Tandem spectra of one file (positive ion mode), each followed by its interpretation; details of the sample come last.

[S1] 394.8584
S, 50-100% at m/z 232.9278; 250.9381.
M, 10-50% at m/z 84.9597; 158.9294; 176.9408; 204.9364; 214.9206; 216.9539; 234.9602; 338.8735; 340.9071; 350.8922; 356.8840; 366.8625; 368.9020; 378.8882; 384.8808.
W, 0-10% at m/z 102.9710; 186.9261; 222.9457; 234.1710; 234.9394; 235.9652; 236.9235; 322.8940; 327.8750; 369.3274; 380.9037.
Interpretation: Likely inorganic or metal-containing ion. Estimated probability 0.80. tR 0.2 min.

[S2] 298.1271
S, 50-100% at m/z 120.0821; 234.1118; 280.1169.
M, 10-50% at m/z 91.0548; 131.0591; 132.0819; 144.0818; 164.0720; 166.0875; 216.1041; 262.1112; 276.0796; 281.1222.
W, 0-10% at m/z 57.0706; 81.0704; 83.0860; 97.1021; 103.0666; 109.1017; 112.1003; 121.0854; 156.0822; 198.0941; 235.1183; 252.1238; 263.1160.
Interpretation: Tentative composition C14H20NO6+. This scan alone may not settle the call. tR 0.5 min.

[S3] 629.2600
S, 50-100% at m/z 110.0712 [C5H8N3+].
M, 10-50% at m/z 159.0927 [C10H11N2+]; 160.0621 [C7H6N5+]; 296.1552; 306.1245; 324.1511; 337.0591.
W, 0-10% at m/z 59.9303; 61.9279; 82.0781; 83.0611 [C4H7N2+]; 111.0754; 130.0666; 165.0785; 169.0774; 170.0615; 195.0894; 288.1099; 293.1017; 316.1362; 325.1524; 337.0294; 506.2535; 523.3983.
Interpretation: Tentative composition C27H37N10O6S+. Estimated probability 0.60. tR 0.6 min.

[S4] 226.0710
S, 50-100% at m/z 151.0390 [C8H7O3+].
M, 10-50% at m/z 114.0914; 163.9402; 184.9700; 203.9384; 208.9440.
W, 0-10% at m/z 113.9649; 134.0982; 146.9626; 152.0425; 161.1074; 181.9507; 185.9278; 186.9589.
Interpretation: Tentative composition C10H12NO5+. Estimated probability 0.78. tR 0.9 min.

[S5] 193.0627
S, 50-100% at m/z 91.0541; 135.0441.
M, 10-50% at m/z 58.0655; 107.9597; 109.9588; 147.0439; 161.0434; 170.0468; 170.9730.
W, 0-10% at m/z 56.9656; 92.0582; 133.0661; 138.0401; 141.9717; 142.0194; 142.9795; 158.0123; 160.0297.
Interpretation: Fragments with one fitting formula: 91.0541 C7H7+, 58.0655 C3H8N+. Often a marker: 91.0541 (benzyl or tropylium); isomers are possible. No confident formula. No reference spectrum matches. tR 1.5 min.

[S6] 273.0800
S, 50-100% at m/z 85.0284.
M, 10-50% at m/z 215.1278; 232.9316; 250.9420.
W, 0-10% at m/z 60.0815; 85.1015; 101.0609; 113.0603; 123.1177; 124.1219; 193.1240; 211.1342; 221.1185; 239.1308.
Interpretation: Fragments with one fitting formula: 123.1177 C9H15+, 85.1015 C6H13+, 85.0284 C4H5O2+, 60.0815 C3H10N+. Often a marker: 85.0284 (the acylcarnitine marker); isomers are possible. No confident formula. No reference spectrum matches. tR 2.5 min.

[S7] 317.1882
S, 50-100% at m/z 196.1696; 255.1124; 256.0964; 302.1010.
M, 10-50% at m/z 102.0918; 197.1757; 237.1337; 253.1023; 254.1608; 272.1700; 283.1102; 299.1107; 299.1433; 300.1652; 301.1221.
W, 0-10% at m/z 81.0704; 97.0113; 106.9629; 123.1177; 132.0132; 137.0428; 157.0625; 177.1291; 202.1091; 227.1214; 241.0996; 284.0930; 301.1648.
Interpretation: Fragments with one fitting formula: 123.1177 C9H15+, 102.0918 C5H12NO+, 81.0704 C6H9+. No confident formula. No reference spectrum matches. tR 2.8 min.

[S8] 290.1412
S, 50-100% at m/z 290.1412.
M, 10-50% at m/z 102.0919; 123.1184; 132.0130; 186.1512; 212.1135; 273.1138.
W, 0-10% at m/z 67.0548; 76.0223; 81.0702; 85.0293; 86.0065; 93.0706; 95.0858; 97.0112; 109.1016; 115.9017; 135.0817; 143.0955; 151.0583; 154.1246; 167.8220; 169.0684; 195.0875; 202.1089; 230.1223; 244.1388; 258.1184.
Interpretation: Ion formula C13H24NO4S+; adduct and structure open. This scan alone may not settle the call. tR 2.8 min.

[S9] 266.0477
S, 50-100% at m/z 186.0913 [C12H12NO+].
M, 10-50% at m/z 187.0945; 220.9091.
W, 0-10% at m/z 109.0533; 220.8885; 221.9081.
Interpretation: Likely formula C12H11NO4S ([M+H]+, ion C12H12NO4S+). Estimated probability 0.88. tR 3.1 min.
Candidates for C12H11NO4S [M+H]+, with the chance of each: 0.05 O=S(=O)(O)Oc1cccc(Nc2ccccc2)c1 (in silico); 0.05 (4-anilinophenyl) hydrogen sulfate, O=S(=O)(O)Oc1ccc(Nc2ccccc2)cc1 (in silico); 0.90 none of these

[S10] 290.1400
S, 50-100% at m/z 81.0700 [C6H9+]; 123.1168 [C9H15+].
M, 10-50% at m/z 67.0548 [C5H7+]; 95.0861 [C7H11+]; 166.0873 [C9H12NO2+]; 169.1245; 244.1378 [C12H22NO2S+]; 255.2146; 272.1345.
W, 0-10% at m/z 109.1022 [C8H13+]; 121.1026; 122.0278 [C3H8NO2S+]; 123.0809 [C8H11O+]; 124.1210; 133.1028; 199.1502 [C12H23S+]; 248.9042.
Interpretation: Likely formula C13H23NO4S ([M+H]+, ion C13H24NO4S+). Estimated probability 0.74. tR 3.2 min.

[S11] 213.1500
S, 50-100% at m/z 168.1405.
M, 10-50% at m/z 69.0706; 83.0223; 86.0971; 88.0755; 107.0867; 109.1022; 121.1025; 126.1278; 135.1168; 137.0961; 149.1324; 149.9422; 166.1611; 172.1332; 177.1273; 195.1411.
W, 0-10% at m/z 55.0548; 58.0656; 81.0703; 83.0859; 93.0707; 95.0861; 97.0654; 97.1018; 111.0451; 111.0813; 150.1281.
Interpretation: Fragments with one fitting formula: 150.1281 C10H16N+, 149.1324 C11H17+, 135.1168 C10H15+, 111.0813 C7H11O+, 111.0451 C6H7O2+, 109.1022 C8H13+, 97.1018 C7H13+, 97.0654 C6H9O+, 95.0861 C7H11+, 93.0707 C7H9+, 83.0859 C6H11+, 81.0703 C6H9+, 69.0706 C5H9+, 55.0548 C4H7+. No confident formula. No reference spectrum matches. tR 3.2 min.

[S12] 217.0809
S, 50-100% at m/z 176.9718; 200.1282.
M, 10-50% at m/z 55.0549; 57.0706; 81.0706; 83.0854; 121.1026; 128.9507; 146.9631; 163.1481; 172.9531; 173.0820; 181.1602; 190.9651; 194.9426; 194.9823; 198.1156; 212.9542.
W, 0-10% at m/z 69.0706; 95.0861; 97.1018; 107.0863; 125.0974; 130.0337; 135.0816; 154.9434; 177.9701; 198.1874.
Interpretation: Fragments with one fitting formula: 57.0706 C4H9+, 55.0549 C4H7+. No confident formula. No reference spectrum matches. tR 3.3 min.

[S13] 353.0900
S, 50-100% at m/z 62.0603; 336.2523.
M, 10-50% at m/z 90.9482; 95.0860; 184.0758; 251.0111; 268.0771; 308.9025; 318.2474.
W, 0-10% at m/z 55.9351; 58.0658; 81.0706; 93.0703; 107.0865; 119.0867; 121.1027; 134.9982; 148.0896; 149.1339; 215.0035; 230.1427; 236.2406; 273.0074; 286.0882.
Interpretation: Fragments with one fitting formula: 107.0865 C8H11+, 95.0860 C7H11+, 93.0703 C7H9+, 81.0706 C6H9+, 62.0603 C2H8NO+, 58.0658 C3H8N+. No confident formula. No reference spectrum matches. tR 4.5 min.

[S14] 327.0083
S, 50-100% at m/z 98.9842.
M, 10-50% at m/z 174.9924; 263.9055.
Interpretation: Tentative composition C9H19Cl3O4P+. Class: Organic phosphoric acids and derivatives. Estimated probability 0.70. tR 4.5 min.
Candidates for C9H18Cl3O4P [M+H]+, with the chance of each: 0.30 Tris(1-chloro-2-propyl)phosphate, CC(CCl)OP(=O)(OC(C)CCl)OC(C)CCl; 0.70 none of these

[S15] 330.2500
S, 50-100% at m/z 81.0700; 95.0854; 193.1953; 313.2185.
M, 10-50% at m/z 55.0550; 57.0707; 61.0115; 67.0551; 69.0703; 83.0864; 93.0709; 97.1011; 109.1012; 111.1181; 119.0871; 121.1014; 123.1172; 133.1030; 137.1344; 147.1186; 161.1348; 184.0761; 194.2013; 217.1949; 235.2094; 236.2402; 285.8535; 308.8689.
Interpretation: Fragments with one fitting formula: 123.1172 C9H15+, 121.1014 C9H13+, 109.1012 C8H13+, 97.1011 C7H13+, 95.0854 C7H11+, 93.0709 C7H9+, 83.0864 C6H11+, 81.0700 C6H9+, 69.0703 C5H9+, 67.0551 C5H7+, 57.0707 C4H9+, 55.0550 C4H7+. No confident formula. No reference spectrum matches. tR 4.7 min.

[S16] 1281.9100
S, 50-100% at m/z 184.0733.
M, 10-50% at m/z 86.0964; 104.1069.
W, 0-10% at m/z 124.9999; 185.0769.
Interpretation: Fragments with one fitting formula: 104.1069 C5H14NO+, 86.0964 C5H12N+. No confident formula. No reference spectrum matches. tR 5.1 min.

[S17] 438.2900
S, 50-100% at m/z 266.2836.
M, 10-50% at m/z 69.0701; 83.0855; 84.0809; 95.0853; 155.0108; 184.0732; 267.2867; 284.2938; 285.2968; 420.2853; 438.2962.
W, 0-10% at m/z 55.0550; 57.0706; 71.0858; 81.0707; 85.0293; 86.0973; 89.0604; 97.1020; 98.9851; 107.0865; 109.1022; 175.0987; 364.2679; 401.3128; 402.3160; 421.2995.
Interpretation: Fragments with one fitting formula: 109.1022 C8H13+, 107.0865 C8H11+, 97.1020 C7H13+, 95.0853 C7H11+, 89.0604 C4H9O2+, 86.0973 C5H12N+, 85.0293 C4H5O2+, 84.0809 C5H10N+, 83.0855 C6H11+, 81.0707 C6H9+, 71.0858 C5H11+, 69.0701 C5H9+, 57.0706 C4H9+, 55.0550 C4H7+. No confident formula. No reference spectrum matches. tR 5.2 min.

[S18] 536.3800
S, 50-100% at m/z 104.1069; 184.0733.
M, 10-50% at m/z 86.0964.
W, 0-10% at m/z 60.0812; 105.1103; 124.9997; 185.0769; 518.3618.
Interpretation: Fragments with one fitting formula: 104.1069 C5H14NO+, 86.0964 C5H12N+. Often a marker: 104.1069 (choline); isomers are possible. No confident formula. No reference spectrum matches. tR 5.3 min.

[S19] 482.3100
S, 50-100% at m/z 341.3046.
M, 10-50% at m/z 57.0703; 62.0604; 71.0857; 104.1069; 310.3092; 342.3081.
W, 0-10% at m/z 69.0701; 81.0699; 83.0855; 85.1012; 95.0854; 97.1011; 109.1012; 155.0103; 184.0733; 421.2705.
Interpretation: Fragments with one fitting formula: 104.1069 C5H14NO+, 95.0854 C7H11+, 85.1012 C6H13+, 81.0699 C6H9+, 71.0857 C5H11+, 62.0604 C2H8NO+, 57.0703 C4H9+. Often a marker: 104.1069 (choline); isomers are possible. No confident formula. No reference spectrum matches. tR 5.3 min.

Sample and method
Organism or sample type: Homo sapiens
Instrument: Q Exactive
Preparation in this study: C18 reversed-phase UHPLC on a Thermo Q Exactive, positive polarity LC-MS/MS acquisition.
Material: blood plasma
Method: C18 RP-UHPLC, positive mode, Q Exactive
Study: ONR HumanStudy
